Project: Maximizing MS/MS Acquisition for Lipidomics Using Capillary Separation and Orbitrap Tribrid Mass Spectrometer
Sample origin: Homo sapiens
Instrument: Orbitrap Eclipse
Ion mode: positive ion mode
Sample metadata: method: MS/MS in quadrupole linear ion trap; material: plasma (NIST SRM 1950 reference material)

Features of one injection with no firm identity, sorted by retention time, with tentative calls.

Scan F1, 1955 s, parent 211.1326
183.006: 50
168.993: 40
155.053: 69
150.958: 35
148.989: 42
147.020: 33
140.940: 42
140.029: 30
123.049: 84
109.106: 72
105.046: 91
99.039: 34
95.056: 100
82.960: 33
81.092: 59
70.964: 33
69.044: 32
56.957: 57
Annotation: No confident match or formula.

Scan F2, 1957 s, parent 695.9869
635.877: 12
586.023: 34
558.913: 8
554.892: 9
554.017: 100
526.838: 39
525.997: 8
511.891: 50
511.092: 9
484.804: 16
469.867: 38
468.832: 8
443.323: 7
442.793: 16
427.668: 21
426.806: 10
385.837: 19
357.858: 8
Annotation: Likely inorganic or metal-containing ion.

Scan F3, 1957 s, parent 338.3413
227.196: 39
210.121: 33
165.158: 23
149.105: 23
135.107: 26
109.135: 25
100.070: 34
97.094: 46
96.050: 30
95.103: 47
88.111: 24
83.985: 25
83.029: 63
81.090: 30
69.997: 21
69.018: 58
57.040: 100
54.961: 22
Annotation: Unknown.

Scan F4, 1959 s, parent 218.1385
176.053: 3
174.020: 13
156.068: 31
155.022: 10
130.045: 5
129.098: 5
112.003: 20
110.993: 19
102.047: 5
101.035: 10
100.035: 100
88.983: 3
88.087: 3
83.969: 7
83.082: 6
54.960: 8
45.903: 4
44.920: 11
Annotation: Best ion formula, uncertain: C10H20NO4+. Some main peaks are unassigned, so the spectrum may be mixed.

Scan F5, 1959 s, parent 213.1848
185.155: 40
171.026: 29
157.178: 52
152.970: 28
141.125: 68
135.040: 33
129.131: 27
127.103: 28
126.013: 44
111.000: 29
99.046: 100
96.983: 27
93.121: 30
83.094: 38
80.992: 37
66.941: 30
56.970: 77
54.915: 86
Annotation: Best ion formula, uncertain: C13H25O2+. Some main peaks are unassigned, so the spectrum may be mixed.

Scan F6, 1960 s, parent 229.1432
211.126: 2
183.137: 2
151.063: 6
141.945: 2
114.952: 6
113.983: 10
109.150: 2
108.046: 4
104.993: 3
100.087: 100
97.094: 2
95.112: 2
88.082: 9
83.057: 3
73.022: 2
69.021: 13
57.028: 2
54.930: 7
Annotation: Best ion formula, uncertain: C12H21O4+. This ion alone may not settle the call.

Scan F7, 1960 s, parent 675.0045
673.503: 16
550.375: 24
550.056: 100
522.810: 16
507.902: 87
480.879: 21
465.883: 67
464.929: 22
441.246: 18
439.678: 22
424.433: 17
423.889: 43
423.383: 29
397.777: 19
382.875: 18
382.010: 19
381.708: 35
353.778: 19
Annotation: Likely inorganic or metal-containing ion.

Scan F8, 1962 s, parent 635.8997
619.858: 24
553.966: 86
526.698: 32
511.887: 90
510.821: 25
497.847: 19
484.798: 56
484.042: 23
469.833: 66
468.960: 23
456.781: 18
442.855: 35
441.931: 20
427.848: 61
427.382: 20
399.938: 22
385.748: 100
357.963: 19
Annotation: Likely inorganic or metal-containing ion.

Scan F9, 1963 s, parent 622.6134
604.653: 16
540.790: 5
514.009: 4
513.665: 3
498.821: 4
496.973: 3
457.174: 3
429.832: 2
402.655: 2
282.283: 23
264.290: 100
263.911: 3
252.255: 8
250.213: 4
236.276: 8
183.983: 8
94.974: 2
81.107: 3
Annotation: Best ion formula, uncertain: C40H80NO3+. Some main peaks are unassigned, so the spectrum may be mixed.

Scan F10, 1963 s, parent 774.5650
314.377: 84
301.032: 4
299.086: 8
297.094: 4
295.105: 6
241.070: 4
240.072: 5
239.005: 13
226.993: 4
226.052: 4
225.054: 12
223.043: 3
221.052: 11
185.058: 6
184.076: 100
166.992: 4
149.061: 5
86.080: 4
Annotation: Likely the lipid PC 34:2;O (C42H80NO9P, [M+H]+).
Peaks: 225.054: C14H9O3+; 184.076: C12H10NO+

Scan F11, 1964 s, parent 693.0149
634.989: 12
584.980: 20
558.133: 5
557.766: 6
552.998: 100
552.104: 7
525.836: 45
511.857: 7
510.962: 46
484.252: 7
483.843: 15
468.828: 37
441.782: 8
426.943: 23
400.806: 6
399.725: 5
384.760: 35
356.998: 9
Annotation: Likely inorganic or metal-containing ion.

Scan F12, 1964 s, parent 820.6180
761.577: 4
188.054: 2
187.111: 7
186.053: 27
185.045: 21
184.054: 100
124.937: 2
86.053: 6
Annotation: Best ion formula, uncertain: C48H87NO7P+. A better scan would help confirm this. Some main peaks are unassigned, so the spectrum may be mixed.

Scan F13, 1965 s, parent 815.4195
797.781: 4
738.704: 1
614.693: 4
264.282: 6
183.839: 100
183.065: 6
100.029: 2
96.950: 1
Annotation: Best ion formula, uncertain: C42H64NaO14+. Some main peaks are unassigned, so the spectrum may be mixed.

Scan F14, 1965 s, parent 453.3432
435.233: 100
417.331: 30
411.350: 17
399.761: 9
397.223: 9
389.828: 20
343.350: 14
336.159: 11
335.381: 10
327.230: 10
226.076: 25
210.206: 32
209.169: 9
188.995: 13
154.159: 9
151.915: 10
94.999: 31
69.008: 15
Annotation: No annotation.

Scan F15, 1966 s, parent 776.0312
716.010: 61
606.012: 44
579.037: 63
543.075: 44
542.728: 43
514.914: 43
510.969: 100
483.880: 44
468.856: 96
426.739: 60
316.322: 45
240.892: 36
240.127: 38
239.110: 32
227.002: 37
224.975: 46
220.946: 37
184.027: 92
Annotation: Losses from the precursor: C2H4O2 to 716.010.

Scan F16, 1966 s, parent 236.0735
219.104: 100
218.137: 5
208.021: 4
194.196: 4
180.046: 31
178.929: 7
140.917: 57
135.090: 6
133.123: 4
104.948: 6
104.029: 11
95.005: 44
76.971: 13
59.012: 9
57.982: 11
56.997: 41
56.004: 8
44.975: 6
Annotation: Not annotated.

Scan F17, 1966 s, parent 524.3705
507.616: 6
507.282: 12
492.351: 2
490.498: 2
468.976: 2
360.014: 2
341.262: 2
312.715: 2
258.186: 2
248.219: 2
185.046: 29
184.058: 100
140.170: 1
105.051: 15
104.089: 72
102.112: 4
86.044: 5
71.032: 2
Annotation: Best ion formula, uncertain: C26H55NO7P+.

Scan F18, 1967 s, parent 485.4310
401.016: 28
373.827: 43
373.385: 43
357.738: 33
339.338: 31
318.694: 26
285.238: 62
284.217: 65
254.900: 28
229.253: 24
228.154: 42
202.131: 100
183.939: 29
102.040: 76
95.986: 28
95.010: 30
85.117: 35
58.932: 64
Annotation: Best ion formula, uncertain: C28H57N2O4+. This ion alone may not settle the call.

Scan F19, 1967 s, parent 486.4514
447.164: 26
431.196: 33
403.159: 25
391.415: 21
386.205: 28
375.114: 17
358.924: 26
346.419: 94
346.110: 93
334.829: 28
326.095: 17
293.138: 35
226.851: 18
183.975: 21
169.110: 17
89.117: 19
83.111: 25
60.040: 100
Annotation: Best ion formula, uncertain: C29H60NO4+. Some main peaks are unassigned, so the spectrum may be mixed.

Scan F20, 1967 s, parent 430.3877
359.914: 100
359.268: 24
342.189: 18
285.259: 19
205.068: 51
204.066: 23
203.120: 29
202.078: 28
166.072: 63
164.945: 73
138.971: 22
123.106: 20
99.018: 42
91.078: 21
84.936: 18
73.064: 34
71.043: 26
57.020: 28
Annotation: No confident match or formula.

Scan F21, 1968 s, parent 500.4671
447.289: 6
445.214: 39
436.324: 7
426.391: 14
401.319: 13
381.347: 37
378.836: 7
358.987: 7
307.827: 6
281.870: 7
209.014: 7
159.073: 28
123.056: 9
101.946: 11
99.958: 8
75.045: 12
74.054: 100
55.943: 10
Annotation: Best ion formula, uncertain: C30H62NO4+. Some main peaks are unassigned, so the spectrum may be mixed.

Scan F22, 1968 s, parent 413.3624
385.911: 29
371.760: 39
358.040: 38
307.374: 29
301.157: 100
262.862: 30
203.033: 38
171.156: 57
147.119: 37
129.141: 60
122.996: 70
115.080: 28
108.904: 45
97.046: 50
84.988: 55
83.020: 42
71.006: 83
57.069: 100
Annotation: Best ion formula, uncertain: C25H49O4+.

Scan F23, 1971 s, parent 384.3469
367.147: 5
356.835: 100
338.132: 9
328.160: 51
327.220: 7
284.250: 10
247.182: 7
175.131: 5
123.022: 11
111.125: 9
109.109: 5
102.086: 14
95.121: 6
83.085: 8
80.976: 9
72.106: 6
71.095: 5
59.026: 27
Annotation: Best ion formula, uncertain: C23H46NO3+. Some main peaks are unassigned, so the spectrum may be mixed.

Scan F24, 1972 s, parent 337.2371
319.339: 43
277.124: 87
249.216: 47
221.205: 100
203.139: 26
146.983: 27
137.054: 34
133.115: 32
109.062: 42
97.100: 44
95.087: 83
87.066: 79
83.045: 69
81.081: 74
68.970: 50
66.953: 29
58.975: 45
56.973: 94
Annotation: Best ion formula, uncertain: C20H33O4+. Some main peaks are unassigned, so the spectrum may be mixed.

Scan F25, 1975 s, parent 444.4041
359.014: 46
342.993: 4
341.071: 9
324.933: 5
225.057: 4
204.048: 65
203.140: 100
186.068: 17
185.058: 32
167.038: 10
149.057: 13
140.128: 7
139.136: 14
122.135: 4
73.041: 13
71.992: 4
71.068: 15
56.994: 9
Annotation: Best ion formula, uncertain: C26H54NO4+. A better scan would help confirm this. Some main peaks are unassigned, so the spectrum may be mixed.
